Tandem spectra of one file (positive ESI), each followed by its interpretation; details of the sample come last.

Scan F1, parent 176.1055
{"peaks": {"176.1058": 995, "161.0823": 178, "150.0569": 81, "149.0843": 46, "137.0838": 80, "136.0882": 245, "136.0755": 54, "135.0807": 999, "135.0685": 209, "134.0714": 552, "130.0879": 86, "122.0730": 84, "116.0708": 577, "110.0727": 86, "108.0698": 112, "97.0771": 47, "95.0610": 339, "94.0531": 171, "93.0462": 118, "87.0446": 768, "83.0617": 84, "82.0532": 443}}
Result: Low-mass fragments fit 161.0823 C8H9N4+, 135.0807 C9H11O+, 134.0714 C7H8N3+. Formula: undetermined. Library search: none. Retention time: 390 s.

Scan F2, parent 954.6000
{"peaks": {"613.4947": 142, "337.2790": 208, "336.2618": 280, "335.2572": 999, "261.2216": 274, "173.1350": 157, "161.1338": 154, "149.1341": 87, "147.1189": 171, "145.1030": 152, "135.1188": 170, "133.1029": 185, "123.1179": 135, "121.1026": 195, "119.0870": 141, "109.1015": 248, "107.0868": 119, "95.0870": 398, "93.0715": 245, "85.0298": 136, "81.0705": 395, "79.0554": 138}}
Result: Low-mass fragments fit 109.1015 C8H13+, 81.0705 C6H9+. Formula: undetermined. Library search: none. Retention time: 392 s.

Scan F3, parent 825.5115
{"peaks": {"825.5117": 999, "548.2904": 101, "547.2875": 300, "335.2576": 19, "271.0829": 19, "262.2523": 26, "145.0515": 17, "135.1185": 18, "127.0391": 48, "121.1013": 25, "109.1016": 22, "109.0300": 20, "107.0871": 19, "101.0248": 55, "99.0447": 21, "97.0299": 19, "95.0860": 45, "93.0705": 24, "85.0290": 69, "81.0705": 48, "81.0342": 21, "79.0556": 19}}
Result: Low-mass fragments fit 127.0391 C6H7O3+, 121.1013 C9H13+, 109.1016 C8H13+, 99.0447 C5H7O2+, 95.0860 C7H11+, 93.0705 C7H9+, 85.0290 C4H5O2+, 81.0705 C6H9+, 81.0342 C5H5O+. Formula: undetermined. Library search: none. Retention time: 379 s.

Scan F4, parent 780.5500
{"peaks": {"780.5437": 47, "597.4841": [59, "C32H70O7P+"], "184.0734": [999, "C5H15NO4P+"], "146.9818": 153, "125.0000": [48, "C2H6O4P+"], "95.0861": [41, "C7H11+"], "86.0970": [150, "C5H12N+"], "81.0705": [41, "C6H9+"]}}
Result: Probably PC 36:5, C44H78NO8P, as [M+H]+. Retention time: 381 s.

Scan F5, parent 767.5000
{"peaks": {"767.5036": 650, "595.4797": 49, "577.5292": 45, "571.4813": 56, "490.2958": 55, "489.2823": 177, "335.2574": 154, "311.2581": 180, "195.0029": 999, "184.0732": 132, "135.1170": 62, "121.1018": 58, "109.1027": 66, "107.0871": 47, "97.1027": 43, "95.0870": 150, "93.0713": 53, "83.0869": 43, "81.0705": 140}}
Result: Low-mass fragments fit 135.1170 C10H15+, 121.1018 C9H13+, 81.0705 C6H9+. Formula: undetermined. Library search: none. Retention time: 384 s.

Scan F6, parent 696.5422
{"peaks": {"617.4706": 43, "518.4890": 57, "517.4812": 70, "516.4775": [136, "C34H62NO2+"], "280.2635": [85, "C18H34NO+"], "263.2564": 221, "262.2528": [999, "C18H32N+"], "262.2268": 53, "250.2528": [69, "C17H32N+"], "245.2307": 40, "121.1026": 42, "119.0858": [174, "C9H11+"], "94.0664": 46, "93.0713": 47, "81.0712": 44}}
Result: Probably HexCer 34:3;O2, C40H73NO8, as [M+H]+. A better scan would help confirm this. Retention time: 382 s.

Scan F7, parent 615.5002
{"peaks": {"615.5022": [999, "C39H67O5+ (precursor)"], "597.4896": [257, "C39H65O4+ (H2O lost)"], "337.2736": [309, "C21H37O3+"], "335.2581": [245, "C21H35O3+"], "261.2222": [259, "C18H29O+"], "159.1187": 167, "149.1330": [245, "C11H17+"], "147.1172": [222, "C11H15+"], "145.1034": 170, "135.1171": [286, "C10H15+"], "133.1017": [284, "C10H13+"], "131.0873": 162, "123.1172": [225, "C9H15+"], "121.1014": [327, "C9H13+"], "119.0872": 292, "109.1017": [425, "C8H13+"], "107.0860": [376, "C8H11+"], "105.0716": 188, "95.0861": [562, "C7H11+"], "93.0705": [296, "C7H9+"], "83.0862": [219, "C6H11+"], "81.0713": 563}}
Result: Composition C39H67O5+; not identified further. Likely class: Glycerolipids. Retention time: 391 s.

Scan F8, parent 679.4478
{"peaks": {"663.4622": 137, "662.4431": 270, "661.4381": [390, "C42H62O4P+ (H2O lost)"], "607.3984": 153, "606.3764": 177, "605.3751": [423, "C38H54O4P+ (C4H10O lost)"], "601.4643": 999, "551.3276": [208, "C34H48O4P+"], "550.3173": 217, "549.3123": [543, "C34H46O4P+"], "511.2690": 142, "495.2654": [432, "C30H40O4P+"], "494.2543": 182, "493.2496": [426, "C30H38O4P+"], "440.2091": 89, "439.2033": [348, "C26H32O4P+"], "437.1877": [355, "C26H30O4P+"], "383.1419": [212, "C22H24O4P+"], "381.1260": [180, "C22H22O4P+"], "339.0835": 112, "327.0827": 147, "184.0758": 113}}
Result: Best ion formula, uncertain: C42H64O5P+. A better scan would help confirm this. Retention time: 395 s.

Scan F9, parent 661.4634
{"peaks": {"661.4641": [999, "C37H66NaO8+ (precursor)"], "607.3911": 56, "551.3279": 125, "495.2654": 126, "490.3587": 48, "489.3546": [146, "C28H50NaO5+"], "467.3815": 27, "439.2044": 63, "406.2298": 50, "405.2243": [172, "C21H34NaO6+"], "383.1411": 38, "350.2006": 49, "349.1983": [219, "C18H30NaO5+"], "327.0844": 15, "195.0995": [44, "C9H16NaO3+"], "173.1196": 19, "109.1015": [70, "C8H13+"], "95.0870": 25, "85.1027": 20, "81.0712": 21}}
Result: Best ion formula, uncertain: C37H66NaO8+. Retention time: 380 s.
Possible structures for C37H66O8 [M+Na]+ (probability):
24% CCCCCCCCCCCCCCCC(=O)OCC(O)COC(=O)CC=CCC1C(O)CC(O)C1C=CC(O)CCCCC
13% CCCCCC(O)C=CC1C(O)CC(O)C1CC=CCC(=O)OCC(O)COC(=O)CCCCCCCCCCCCC(C)C
63% something else

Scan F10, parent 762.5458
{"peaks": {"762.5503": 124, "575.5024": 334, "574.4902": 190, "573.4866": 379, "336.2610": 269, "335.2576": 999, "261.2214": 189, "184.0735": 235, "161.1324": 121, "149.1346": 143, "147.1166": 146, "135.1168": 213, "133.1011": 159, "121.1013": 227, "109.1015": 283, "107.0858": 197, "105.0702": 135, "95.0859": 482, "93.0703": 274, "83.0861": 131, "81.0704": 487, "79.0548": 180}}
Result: Low-mass fragments fit 161.1324 C12H17+, 147.1166 C11H15+, 135.1168 C10H15+, 133.1011 C10H13+, 121.1013 C9H13+, 109.1015 C8H13+, 107.0858 C8H11+, 105.0702 C8H9+, 95.0859 C7H11+, 93.0703 C7H9+, 83.0861 C6H11+, 81.0704 C6H9+, 79.0548 C6H7+. Formula: undetermined. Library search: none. Retention time: 383 s.

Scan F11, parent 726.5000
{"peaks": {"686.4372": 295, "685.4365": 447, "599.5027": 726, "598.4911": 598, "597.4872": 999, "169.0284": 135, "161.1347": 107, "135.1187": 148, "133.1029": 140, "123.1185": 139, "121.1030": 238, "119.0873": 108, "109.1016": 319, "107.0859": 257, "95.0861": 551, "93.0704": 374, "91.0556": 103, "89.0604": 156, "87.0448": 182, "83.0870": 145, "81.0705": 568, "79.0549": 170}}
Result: Low-mass fragments fit 109.1016 C8H13+, 107.0859 C8H11+, 95.0861 C7H11+, 93.0704 C7H9+, 89.0604 C4H9O2+, 87.0448 C4H7O2+, 81.0705 C6H9+, 79.0549 C6H7+. Formula: undetermined. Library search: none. Retention time: 384 s.

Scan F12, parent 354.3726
{"peaks": {"354.3725": [999, "C23H48NO+ (precursor)"], "339.3311": 7, "324.3309": 18, "285.3033": 40, "284.2946": [146, "C18H38NO+ (C5H10 lost)"], "186.2242": 9, "149.1344": 6, "123.1183": 6, "109.1025": 6, "97.1023": [11, "C7H13+"], "95.0867": [11, "C7H11+"], "88.0772": 23, "83.0868": 9, "81.0711": [8, "C6H9+"]}}
Result: Likely amylamine-C18:0, CCCCCCCCCCCCCCCCCC(=O)NCCCCC or a close isomer (C23H47NO, [M+H]+). Likely class: Fatty Acyls. Retention time: 381 s.
Possible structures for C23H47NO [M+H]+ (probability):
5% amylamine-C18:0, CCCCCCCCCCCCCCCCCC(=O)NCCCCC
5% CCCCCCCCCCCCCCCCCC(=O)NCC(C)CC (in silico)
4% N-(3-methylbutyl)octadecanamide, CCCCCCCCCCCCCCCCCC(=O)NCCC(C)C
86% something else

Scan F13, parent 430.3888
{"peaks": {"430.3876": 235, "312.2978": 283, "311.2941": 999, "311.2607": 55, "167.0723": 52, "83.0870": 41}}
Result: Ranked ion formulas (unconfirmed): C25H52NO4+ (score 0.11, explains 24%). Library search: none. Retention time: 384 s.

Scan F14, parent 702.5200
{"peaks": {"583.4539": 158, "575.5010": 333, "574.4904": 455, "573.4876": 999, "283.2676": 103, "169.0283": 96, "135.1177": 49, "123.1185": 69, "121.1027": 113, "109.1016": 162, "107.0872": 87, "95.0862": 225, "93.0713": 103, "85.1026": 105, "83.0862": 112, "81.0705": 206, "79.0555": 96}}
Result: Low-mass fragments fit 109.1016 C8H13+, 95.0862 C7H11+, 83.0862 C6H11+, 81.0705 C6H9+. Formula: undetermined. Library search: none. Retention time: 396 s.

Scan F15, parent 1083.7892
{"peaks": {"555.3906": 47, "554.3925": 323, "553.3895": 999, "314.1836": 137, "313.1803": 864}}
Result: Best ion formula, uncertain: C60H116NaO10S2+. This ion alone may not settle the call. Much of the strong signal is not assigned to this ion. Retention time: 398 s.

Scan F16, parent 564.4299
{"peaks": {"289.1828": 46, "211.0270": [90, "C6H11O6S+"], "193.0166": [167, "C6H9O5S+"], "120.9956": [999, "C3H5O3S+"], "111.1172": [41, "C8H15+"], "102.9852": [228, "C3H3O2S+"], "97.1016": [42, "C7H13+"], "85.1017": [50, "C6H13+"]}}
Result: Likely formula C30H58O6S ([M+NH4]+, ion C30H62NO6S+). Retention time: 395 s.
Possible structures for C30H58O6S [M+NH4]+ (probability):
46% Propanoic acid, 3,3'-sulfonylbis-, didodecyl ester, CCCCCCCCCCCCOC(=O)CCS(=O)(=O)CCC(=O)OCCCCCCCCCCCC
54% something else

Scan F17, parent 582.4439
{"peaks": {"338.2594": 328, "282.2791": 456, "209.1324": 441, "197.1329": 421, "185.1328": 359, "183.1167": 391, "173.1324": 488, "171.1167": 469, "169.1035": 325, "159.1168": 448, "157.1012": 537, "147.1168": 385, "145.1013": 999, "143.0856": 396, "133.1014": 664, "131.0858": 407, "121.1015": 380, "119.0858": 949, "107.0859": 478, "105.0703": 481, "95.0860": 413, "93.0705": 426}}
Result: Low-mass fragments fit 173.1324 C13H17+, 171.1167 C13H15+, 159.1168 C12H15+, 157.1012 C12H13+, 147.1168 C11H15+, 145.1013 C11H13+, 143.0856 C11H11+, 133.1014 C10H13+, 131.0858 C10H11+, 121.1015 C9H13+, 119.0858 C9H11+, 107.0859 C8H11+, 105.0703 C8H9+, 95.0860 C7H11+, 93.0705 C7H9+. Ranked ion formulas (unconfirmed): C37H61NO2P+ (score 0.13, explains 100%). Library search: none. Retention time: 391 s.

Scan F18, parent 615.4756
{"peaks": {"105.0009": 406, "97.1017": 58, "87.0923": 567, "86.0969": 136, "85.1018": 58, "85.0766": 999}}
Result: Low-mass fragments fit 97.1017 C7H13+, 87.0923 C4H11N2+, 86.0969 C5H12N+, 85.1018 C6H13+, 85.0766 C4H9N2+. Formula: undetermined. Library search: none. Retention time: 397 s.

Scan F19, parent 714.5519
{"peaks": {"535.4911": 40, "534.4882": [75, "C34H64NO3+"], "517.4808": 63, "516.4774": [147, "C34H62NO2+"], "280.2634": [74, "C18H34NO+"], "263.2564": 199, "262.2529": [999, "C18H32N+"], "262.2268": 52, "250.2528": [67, "C17H32N+"], "121.1014": [48, "C9H13+"], "95.0860": [49, "C7H11+"], "94.0656": [46, "C6H8N+"], "81.0705": [49, "C6H9+"]}}
Result: Tentatively the lipid HexCer 34:2;O3 (C40H75NO9, [M+H]+). Retention time: 383 s.

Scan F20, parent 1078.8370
{"peaks": {"532.4109": 108, "531.4078": 283, "345.2090": [155, "C18H33O4S+"], "291.1989": [82, "C15H31O3S+"], "273.1880": [86, "C15H29O2S+"], "123.0112": [95, "C3H7O3S+"], "111.1171": [94, "C8H15+"], "105.0009": [999, "C3H5O2S+"], "97.1016": [113, "C7H13+"], "85.1017": [118, "C6H13+"], "83.0862": [44, "C6H11+"], "77.0062": [42, "C2H5OS+"]}}
Result: Likely CCCCCCCCCCCCOC(=O)CCSCCC(=O)OCCCCCCC(O)CCCCC or a close isomer (C30H58O5S, [2M+NH4]+). This ion alone may not settle the call. Retention time: 399 s.

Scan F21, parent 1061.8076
{"peaks": {"531.4075": 106, "345.2090": [114, "C18H33O4S+"], "291.1984": [51, "C15H31O3S+"], "273.1878": [61, "C15H29O2S+"], "123.0111": [80, "C3H7O3S+"], "111.1171": [84, "C8H15+"], "105.0008": [999, "C3H5O2S+"], "97.1016": [103, "C7H13+"], "85.1017": [121, "C6H13+"], "83.0861": [43, "C6H11+"], "77.0061": [52, "C2H5OS+"]}}
Result: Best ion formula, uncertain: C60H117O10S2+. Retention time: 398 s.
Possible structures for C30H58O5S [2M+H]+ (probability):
30% Didodecyl 3,3'-sulphinylbispropionate, CCCCCCCCCCCCOC(=O)CC[S+]([O-])CCC(=O)OCCCCCCCCCCCC
70% something else

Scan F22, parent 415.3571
{"peaks": {"415.3578": [89, "C28H47O2+ (precursor)"], "205.1223": [178, "C13H17O2+"], "191.1095": 216, "178.0969": 45, "177.0910": [295, "C11H13O2+"], "165.0930": 48, "152.0789": 104, "151.0753": [999, "C9H11O2+"], "119.0874": 51, "95.0870": 51, "83.0863": [75, "C6H11+"]}}
Result: Composition C28H47O2+; not identified further. A better scan would help confirm this. Retention time: 384 s.
Possible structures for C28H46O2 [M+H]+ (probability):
8% CC(C)C(C)C(O)CC(C)C1CCC2C3=CC=C4CC(O)CCC4(C)C3CCC21C
7% CC(CCC(O)C1CC1)C1CCC2C3CC=C4CC(C)(O)CCC4(C)C3CCC12C
5% C=C(CCC(C)C1CCC2C3CC=C4CC(O)C(O)CC4(C)C3CCC12C)C(C)C
3% COC1CC2C3CCC(C(C)CCC4OC4(C)C)C3(C)CCC2C2(C)CCC3CC312
3% CC(CCC(C)C(C)(C)O)C1CCC2C3=CC=C4CC(O)CCC4(C)C3CCC21C
74% something else

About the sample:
Organism: Zea mays
Mass spectrometer: Q-Exactive
Health: infected
Method: Q-Exactive LC-MS/MS
Study: 3D-Maize I
